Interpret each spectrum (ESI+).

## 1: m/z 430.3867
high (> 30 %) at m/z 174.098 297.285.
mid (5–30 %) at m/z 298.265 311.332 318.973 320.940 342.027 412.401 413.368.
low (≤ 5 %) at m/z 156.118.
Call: Ion formula C25H52NO4+; adduct and structure open. This scan alone may not settle the call. Elutes at 33.6 min.

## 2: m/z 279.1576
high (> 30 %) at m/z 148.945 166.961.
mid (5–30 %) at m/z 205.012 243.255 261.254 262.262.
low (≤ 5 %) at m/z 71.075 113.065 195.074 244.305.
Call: Ion formula C16H23O4+; adduct and structure open. This scan alone may not settle the call. Much of the strong signal is not assigned to this ion. Elutes at 32.5 min.

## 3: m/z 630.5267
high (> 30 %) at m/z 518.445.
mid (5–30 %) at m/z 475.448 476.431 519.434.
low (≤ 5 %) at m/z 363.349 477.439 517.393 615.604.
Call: Reads as inorganic or metal-containing ion. This scan alone may not settle the call. Elutes at 33.4 min.

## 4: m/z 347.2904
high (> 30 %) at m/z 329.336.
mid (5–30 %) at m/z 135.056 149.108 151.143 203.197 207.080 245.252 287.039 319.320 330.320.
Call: Ion formula probably C21H40NaO2+. Another ion of the same compound would help confirm this. Much of the strong signal is not assigned to this ion. Elutes at 33.0 min.

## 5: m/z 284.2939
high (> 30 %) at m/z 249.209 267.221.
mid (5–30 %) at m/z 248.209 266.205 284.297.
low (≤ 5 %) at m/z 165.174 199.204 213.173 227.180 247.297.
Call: Ion formula probably C18H38NO+. This scan alone may not settle the call. Much of the strong signal is not assigned to this ion. Elutes at 33.2 min.

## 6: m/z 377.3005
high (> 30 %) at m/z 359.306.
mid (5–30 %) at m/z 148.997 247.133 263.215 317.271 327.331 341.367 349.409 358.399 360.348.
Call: Ion formula probably C20H37N6O+. This scan alone may not settle the call. Elutes at 33.2 min.

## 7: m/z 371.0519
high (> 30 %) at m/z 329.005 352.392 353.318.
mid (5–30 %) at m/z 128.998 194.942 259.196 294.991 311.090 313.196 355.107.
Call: Reads as metal adduct ion. This scan alone may not settle the call. Elutes at 32.5 min.

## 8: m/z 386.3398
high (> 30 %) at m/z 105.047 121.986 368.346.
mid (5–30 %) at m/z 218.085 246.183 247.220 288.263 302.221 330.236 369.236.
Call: Ion formula C26H44NO+; adduct and structure open. This scan alone may not settle the call. Elutes at 33.4 min.

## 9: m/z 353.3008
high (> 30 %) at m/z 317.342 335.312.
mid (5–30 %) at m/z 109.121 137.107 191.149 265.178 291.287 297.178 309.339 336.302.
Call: Ion formula probably C22H41O3+. This scan alone may not settle the call. Elutes at 32.3 min.

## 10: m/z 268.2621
high (> 30 %) at m/z 268.263 [precursor].
mid (5–30 %) at m/z 227.925 233.226 [C17H29+ (H2O + NH3 lost)] 237.921 251.236 [C17H31O+ (NH3 lost)].
low (≤ 5 %) at m/z 97.101 [C7H13+] 114.091 [C6H12NO+] 128.107 [C7H14NO+] 135.117 [C10H15+] 149.132.
Call: Ion formula probably C17H34NO+. Elutes at 32.4 min.

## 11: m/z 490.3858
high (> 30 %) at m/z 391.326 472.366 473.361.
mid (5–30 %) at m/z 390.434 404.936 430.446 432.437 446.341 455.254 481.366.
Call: Ion formula probably C30H52NO4+. Elutes at 32.7 min.

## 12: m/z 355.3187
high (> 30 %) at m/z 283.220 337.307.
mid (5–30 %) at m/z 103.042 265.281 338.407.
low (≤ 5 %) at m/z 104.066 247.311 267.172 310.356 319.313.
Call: Ion formula C22H43O3+; adduct and structure open. This scan alone may not settle the call. Elutes at 33.3 min.

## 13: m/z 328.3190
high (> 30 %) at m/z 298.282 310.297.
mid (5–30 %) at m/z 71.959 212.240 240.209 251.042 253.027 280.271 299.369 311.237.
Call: Ion formula probably C20H42NO2+. Much of the strong signal is not assigned to this ion. Elutes at 33.0 min.

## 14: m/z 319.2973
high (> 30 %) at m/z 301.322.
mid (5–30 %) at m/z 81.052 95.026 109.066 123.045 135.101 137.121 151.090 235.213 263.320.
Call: Ion formula C22H39O+; adduct and structure open. This scan alone may not settle the call. Much of the strong signal is not assigned to this ion. Elutes at 32.2 min.

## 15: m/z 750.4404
high (> 30 %) at m/z 314.118 [C21H16NO2+] 532.342 [C34H46NO4+].
mid (5–30 %) at m/z 370.188 [C22H25N3NaO+] 533.351 588.404 [C38H54NO4+].
low (≤ 5 %) at m/z 185.046 241.131 315.151 732.632.
Call: Likely formula C44H61N3O6 ([M+Na]+, ion C44H61N3NaO6+). This scan alone may not settle the call. Elutes at 32.2 min.
Chance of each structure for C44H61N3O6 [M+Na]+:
  CC(C)(C)c1cc(Cn2c(=O)n(Cc3cc(C(C)(C)C)c(O)c(C(C)(C)C)c3)c(=O)n(Cc3cc(C(C)(C)C)c(O)c(C(C)(C)C)c3)c2=O)ccc1O (0.17)
  not listed (0.83)

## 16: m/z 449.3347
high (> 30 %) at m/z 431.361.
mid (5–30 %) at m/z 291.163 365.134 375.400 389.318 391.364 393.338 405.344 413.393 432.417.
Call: Ion formula probably C26H45N2O4+. This scan alone may not settle the call. Elutes at 32.5 min.

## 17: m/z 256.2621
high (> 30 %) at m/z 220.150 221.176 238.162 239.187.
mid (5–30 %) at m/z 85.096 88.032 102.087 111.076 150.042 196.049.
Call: Ion formula probably C16H34NO+. This scan alone may not settle the call. Much of the strong signal is not assigned to this ion. Elutes at 33.2 min.

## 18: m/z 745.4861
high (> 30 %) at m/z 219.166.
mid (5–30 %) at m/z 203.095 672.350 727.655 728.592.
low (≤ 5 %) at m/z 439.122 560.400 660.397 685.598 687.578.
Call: Ion formula probably C44H65N4O6+. Another ion of the same compound would help confirm this. Much of the strong signal is not assigned to this ion. Elutes at 32.3 min.

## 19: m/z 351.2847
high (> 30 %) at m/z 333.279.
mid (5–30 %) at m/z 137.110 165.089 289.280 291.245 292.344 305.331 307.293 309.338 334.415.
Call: Ion formula probably C20H40NaO3+. Another ion of the same compound would help confirm this. Elutes at 32.1 min.

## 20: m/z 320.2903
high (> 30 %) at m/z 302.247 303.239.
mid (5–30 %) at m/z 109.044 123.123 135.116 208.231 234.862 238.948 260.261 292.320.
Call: Ion formula probably C19H39NNaO+. Another ion of the same compound would help confirm this. Much of the strong signal is not assigned to this ion. Elutes at 33.4 min.

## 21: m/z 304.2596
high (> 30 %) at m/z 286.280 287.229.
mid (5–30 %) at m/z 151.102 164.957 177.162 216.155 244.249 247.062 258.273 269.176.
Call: Ion formula probably C18H35NNaO+. Another ion of the same compound would help confirm this. Much of the strong signal is not assigned to this ion. Elutes at 33.0 min.

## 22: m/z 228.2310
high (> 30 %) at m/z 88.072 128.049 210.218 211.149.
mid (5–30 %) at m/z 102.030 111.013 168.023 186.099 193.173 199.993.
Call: Unknown. Elutes at 32.5 min.

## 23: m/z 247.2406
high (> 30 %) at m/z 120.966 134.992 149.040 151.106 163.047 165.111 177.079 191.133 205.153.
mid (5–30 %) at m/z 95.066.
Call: Ion formula C18H31+; adduct and structure open. This scan alone may not settle the call. Much of the strong signal is not assigned to this ion. Elutes at 33.0 min.

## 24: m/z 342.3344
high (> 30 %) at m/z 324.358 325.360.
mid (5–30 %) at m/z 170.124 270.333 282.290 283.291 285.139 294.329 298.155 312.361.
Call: Ion formula probably C21H44NO2+. Much of the strong signal is not assigned to this ion. Elutes at 32.7 min.

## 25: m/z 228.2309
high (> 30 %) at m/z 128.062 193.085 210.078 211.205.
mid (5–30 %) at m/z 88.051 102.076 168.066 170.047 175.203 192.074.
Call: Ion formula probably C14H30NO+. Much of the strong signal is not assigned to this ion. Elutes at 33.5 min.

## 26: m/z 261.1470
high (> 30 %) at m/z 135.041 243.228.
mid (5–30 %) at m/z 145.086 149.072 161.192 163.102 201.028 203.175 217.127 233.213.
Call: Ion formula probably C16H21O3+. This scan alone may not settle the call. Much of the strong signal is not assigned to this ion. Elutes at 32.8 min.

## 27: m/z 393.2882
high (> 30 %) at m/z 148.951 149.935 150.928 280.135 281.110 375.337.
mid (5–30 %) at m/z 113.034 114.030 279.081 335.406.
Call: Fragments with one fitting formula: 113.034 C4H5N2O2+. Elutes at 32.6 min.

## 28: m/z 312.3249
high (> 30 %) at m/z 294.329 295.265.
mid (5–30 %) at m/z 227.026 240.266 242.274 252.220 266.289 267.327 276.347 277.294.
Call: Ion formula probably C20H42NO+. This scan alone may not settle the call. Elutes at 32.9 min.

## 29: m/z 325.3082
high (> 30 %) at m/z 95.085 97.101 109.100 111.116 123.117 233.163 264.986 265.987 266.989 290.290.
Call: Ion formula C21H41O2+; adduct and structure open. Elutes at 32.7 min.

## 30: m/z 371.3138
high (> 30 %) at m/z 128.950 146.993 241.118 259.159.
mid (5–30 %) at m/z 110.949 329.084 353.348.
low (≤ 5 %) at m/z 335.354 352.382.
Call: Ion formula probably C22H43O4+. This scan alone may not settle the call. Much of the strong signal is not assigned to this ion. Elutes at 33.5 min.

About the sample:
Sample origin: Homo sapiens
Mass spectrometer: LTQ Orbitrap Velos
Method: lipidomics, positive mode
Time: 24 hours
Material: Calu-3 2B4 cells
Treatment: MERS-CoV delta16 mutant infection
Title: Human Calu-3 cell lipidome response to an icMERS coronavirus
